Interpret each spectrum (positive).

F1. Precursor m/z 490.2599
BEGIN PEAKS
80.945;1%
121.064;1% "C6H10NaO+"
183.032;1%
197.050;1% "C6H13O5S+"
378.135;1% "C17H25NNaO5S+ loss of C8H16"
431.279;5% "C24H40NaO5+ loss of CHNS"
487.365;4%
488.368;2%
490.261;100% "C25H41NNaO5S+ precursor"
END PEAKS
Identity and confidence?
Best ion formula, uncertain: C25H41NNaO5S+. This ion alone may not settle the call. Estimated probability 0.59. Eluted at 7.4 min.

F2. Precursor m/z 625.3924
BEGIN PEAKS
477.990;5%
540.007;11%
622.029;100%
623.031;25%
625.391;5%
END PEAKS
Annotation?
Best ion formula, uncertain: C34H57O10+. The call may need more than this one scan. Much of the strong signal is not assigned to this ion. Eluted at 7.6 min.

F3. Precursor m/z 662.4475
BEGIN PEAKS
87.046;100%
88.049;4%
121.065;14% "C8H9O+"
131.072;12% "C6H11O3+"
133.088;14%
147.082;15% "C10H11O+"
149.098;6%
165.092;26% "C10H13O2+"
175.098;6% "C8H15O4+"
191.109;6%
209.118;10% "C12H17O3+"
219.124;22% "C10H19O5+"
233.192;55% "C16H25O+"
234.195;12%
259.206;4% "C18H27O+"
263.151;4% "C12H23O6+"
277.217;69% "C18H29O2+"
278.221;11%
321.243;10% "C20H33O3+"
662.447;86% "C34H64NO11+ precursor"
END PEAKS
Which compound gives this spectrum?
Composition C34H64NO11+; not identified further. Estimated probability 0.99. Eluted at 7.1 min.

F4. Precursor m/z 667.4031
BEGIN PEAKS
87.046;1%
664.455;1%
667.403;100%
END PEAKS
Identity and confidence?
Composition C34H60NaO11+; not identified further. This ion alone may not settle the call. Eluted at 7.1 min.

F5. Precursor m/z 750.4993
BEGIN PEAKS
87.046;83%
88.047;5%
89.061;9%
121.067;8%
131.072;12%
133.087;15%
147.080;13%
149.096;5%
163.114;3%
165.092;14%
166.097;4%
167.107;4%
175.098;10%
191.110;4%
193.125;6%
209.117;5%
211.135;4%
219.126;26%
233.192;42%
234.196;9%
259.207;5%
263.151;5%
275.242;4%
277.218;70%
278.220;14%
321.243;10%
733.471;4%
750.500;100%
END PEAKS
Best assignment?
By mass alone: 131.072 C6H11O3+, 121.067 C8H9O+, 89.061 C4H9O2+. Formula: undetermined. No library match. Eluted at 7.1 min.

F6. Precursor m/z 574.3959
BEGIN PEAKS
87.046;100%
89.059;6%
121.066;17% "C8H9O+"
131.071;6% "C6H11O3+"
133.087;9%
147.081;14% "C10H11O+"
165.092;14% "C10H13O2+"
177.113;5% "C8H17O4+"
209.118;10% "C12H17O3+"
219.122;12%
233.191;57% "C16H25O+"
234.197;9%
277.217;44% "C18H29O2+"
278.222;11%
321.246;8% "C20H33O3+"
343.223;5%
574.396;31% "C30H56NO9+ precursor"
END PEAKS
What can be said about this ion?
Likely formula C30H52O9 ([M+NH4]+, ion C30H56NO9+). Estimated probability 0.98. Eluted at 7.2 min.
Possible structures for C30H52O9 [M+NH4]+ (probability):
CC(=O)OCCOCCOCCOCCOCCOCCOCCOc1ccc(C(C)(C)CC(C)(C)C)cc1 (in silico), p=0.18
CCCCCCCCc1ccc(OCCOCCOCCOCCOCCOCCOCCOC(C)=O)cc1, p=0.17
CCCCCCCCc1ccc(OCCOCCOCCOCCOCCOCCOCCOCC=O)cc1, p=0.04
other, p=0.61

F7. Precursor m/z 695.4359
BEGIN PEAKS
115.076;2% "C6H11O2+"
278.222;1%
695.434;100% "C36H64NaO11+ precursor"
END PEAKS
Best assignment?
[M+Na]+ of C36H64O11; best candidate, uncertain: CCCCCCCCc1ccc(OCCOCCOCCOCCOCCOCCOCCOCCOCCOC(=O)CCC)cc1. This ion alone may not settle the call. Estimated probability 0.56. Eluted at 7.6 min.

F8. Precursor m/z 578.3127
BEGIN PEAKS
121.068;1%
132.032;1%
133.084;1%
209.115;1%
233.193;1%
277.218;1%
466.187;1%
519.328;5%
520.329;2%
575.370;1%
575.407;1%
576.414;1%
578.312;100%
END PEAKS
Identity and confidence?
Best ion formula, uncertain: C29H49NNaO7S+. This ion alone may not settle the call. Eluted at 7.4 min.

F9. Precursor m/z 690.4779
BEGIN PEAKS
115.077;100% "C6H11O2+"
116.082;9%
131.073;5%
149.099;4%
159.104;8%
165.092;6% "C10H13O2+"
233.192;18% "C16H25O+"
234.194;5%
277.218;23% "C18H29O2+"
278.219;7%
690.478;34% "C36H68NO11+ precursor"
END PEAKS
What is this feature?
[M+NH4]+ of C36H64O11; best candidate, uncertain: CCCCCCCCc1ccc(OCCOCCOCCOCCOCCOCCOCCOCCOCCOC(=O)CCC)cc1. Estimated probability 0.60. Eluted at 7.6 min.
Possible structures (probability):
CCCCCCCCc1ccc(OCCOCCOCCOCCOCCOCCOCCOCCOCCOC(=O)CCC)cc1 as [M+NH4]+, p=0.60
C=COCCOCCOCCOCCOCCOCCOCCOCCOCCOCCOc1ccc(CCCCCCCC)cc1 as [M+NH4]+, p=0.06
CCCCCCCCc1ccc(OCCOCCOCCOCCOCCOCCOCCOCCOCCOCCOCCN)cc1 as [M+H]+, p=0.05
other, p=0.29

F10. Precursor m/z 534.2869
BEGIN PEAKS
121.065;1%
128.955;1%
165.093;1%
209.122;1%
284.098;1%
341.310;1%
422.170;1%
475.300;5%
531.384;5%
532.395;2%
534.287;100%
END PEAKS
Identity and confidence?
Best ion formula, uncertain: C27H45NNaO6S+. Eluted at 7.4 min.

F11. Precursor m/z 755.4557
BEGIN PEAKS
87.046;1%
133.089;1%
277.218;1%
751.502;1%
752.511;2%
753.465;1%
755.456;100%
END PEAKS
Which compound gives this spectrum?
Composition C38H68NaO13+; not identified further. This ion alone may not settle the call. Eluted at 7.1 min.

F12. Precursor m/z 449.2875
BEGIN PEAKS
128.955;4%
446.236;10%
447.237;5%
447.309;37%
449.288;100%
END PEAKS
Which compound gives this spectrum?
Best ion formula, uncertain: C24H42NaO6+. This ion alone may not settle the call. Eluted at 7.6 min.

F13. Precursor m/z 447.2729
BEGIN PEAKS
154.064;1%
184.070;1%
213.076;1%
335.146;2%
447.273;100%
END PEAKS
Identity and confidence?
Best ion formula, uncertain: C24H40NaO6+. This scan alone may not settle the call. Eluted at 7.3 min.

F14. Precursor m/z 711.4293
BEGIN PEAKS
87.045;1% "C4H7O2+"
708.481;1%
711.430;100% "C36H64NaO12+ precursor"
END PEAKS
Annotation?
Likely formula C36H64O12 ([M+Na]+, ion C36H64NaO12+). This ion alone may not settle the call. Estimated probability 0.91. Eluted at 7.1 min.

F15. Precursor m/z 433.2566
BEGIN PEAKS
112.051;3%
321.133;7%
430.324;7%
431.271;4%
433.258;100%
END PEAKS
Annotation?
Best ion formula, uncertain: C23H38NaO6+. Eluted at 7.3 min.

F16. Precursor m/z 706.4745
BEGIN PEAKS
87.046;71%
88.049;3%
89.062;6%
121.066;10% "C8H9O+"
131.072;11% "C6H11O3+"
133.087;17%
147.082;16% "C10H11O+"
149.098;4% "C10H13O+"
165.093;12% "C10H13O2+"
175.098;5% "C8H15O4+"
177.116;4%
191.109;4% "C12H15O2+"
209.119;8% "C12H17O3+"
211.133;4%
219.124;19% "C10H19O5+"
233.191;47% "C16H25O+"
234.196;9%
259.209;5% "C18H27O+"
263.150;6% "C12H23O6+"
277.217;68% "C18H29O2+"
278.222;13%
321.244;10% "C20H33O3+"
322.245;4%
345.240;6%
577.325;4% "C28H49O12+ loss of C8H19N"
689.441;4%
690.451;3% "C35H64NO12+ loss of CH4"
706.474;100% "C36H68NO12+ precursor"
END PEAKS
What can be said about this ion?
Likely formula C36H64O12 ([M+NH4]+, ion C36H68NO12+). Estimated probability 0.98. Eluted at 7.1 min.
Possible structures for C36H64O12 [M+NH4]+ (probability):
CCCCCCCCc1ccc(OCCOCCOCCOCCOCCOCCOCCOCCOCCOCCOC(C)=O)cc1, p=0.20
CC(=O)OCCOCCOCCOCCOCCOCCOCCOCCOCCOCCOc1ccc(C(C)(C)CC(C)(C)C)cc1 (in silico), p=0.13
other, p=0.67

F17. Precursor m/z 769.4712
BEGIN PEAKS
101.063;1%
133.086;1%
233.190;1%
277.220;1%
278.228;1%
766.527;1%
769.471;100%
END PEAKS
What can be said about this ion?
Composition C39H70NaO13+; not identified further. This ion alone may not settle the call. Eluted at 7.3 min.

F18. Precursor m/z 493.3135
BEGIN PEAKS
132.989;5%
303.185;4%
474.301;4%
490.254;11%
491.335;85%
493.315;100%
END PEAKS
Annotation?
Best ion formula, uncertain: C26H46NaO7+. This ion alone may not settle the call. Eluted at 7.6 min.

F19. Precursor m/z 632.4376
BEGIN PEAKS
101.061;100% "C5H9O2+"
121.067;5% "C8H9O+"
133.087;5%
145.089;4%
147.082;4% "C10H11O+"
165.092;11% "C10H13O2+"
209.120;5% "C12H17O3+"
233.191;24% "C16H25O+"
234.196;4%
277.218;27% "C18H29O2+"
278.221;5%
632.434;30%
END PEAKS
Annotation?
[M+NH4]+ of C33H58O10; a weak lead is CCCCCCCCc1ccc(OCCOCCOCCOCCOCCOCCOCCOCCC(=O)OCC)cc1 or something close to it. Estimated probability 0.51. Eluted at 7.4 min.
Possible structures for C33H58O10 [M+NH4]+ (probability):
CCC(=O)OCCOCCOCCOCCOCCOCCOCCOCCOc1ccc(C(C)(C)CC(C)(C)C)cc1 (in silico), p=0.08
CCCCCCCCc1ccc(OCCOCCOCCOCCOCCOCCOCCOCCC(=O)OCC)cc1, p=0.03
other, p=0.89

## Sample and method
Source: Homo sapiens
Instrument: maXis
Preparation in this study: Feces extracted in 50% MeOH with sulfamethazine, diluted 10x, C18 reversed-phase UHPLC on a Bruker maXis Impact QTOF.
Material: feces
Treatment: with buffer
Method: C18 RP-UHPLC, Bruker maXis Impact
Clinical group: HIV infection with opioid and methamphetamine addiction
Extract: 50% methanol
Project: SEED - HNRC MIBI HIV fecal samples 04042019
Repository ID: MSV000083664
